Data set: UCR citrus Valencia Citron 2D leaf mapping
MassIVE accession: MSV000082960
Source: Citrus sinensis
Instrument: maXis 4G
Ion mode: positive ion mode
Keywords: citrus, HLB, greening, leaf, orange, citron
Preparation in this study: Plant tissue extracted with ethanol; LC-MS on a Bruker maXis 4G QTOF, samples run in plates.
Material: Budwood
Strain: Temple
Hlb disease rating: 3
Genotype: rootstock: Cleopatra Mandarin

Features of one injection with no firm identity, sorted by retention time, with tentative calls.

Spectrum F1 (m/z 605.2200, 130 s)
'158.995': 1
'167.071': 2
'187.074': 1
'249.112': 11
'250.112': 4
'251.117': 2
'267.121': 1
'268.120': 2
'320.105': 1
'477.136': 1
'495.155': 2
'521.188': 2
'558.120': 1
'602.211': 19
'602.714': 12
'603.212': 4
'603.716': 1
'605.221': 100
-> The ion is C28H38NaO13+.

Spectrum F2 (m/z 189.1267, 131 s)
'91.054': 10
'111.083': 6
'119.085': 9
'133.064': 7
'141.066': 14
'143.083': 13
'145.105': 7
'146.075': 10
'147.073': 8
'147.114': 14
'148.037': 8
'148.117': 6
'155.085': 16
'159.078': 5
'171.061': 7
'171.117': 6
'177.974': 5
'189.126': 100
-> The ion is C13H17O+. A better scan would help confirm this.

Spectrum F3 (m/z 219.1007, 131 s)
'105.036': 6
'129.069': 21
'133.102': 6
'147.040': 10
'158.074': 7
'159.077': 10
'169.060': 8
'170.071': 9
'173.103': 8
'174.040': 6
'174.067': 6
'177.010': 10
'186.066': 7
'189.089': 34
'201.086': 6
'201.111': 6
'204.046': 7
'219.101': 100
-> Tentative composition C13H15O3+.
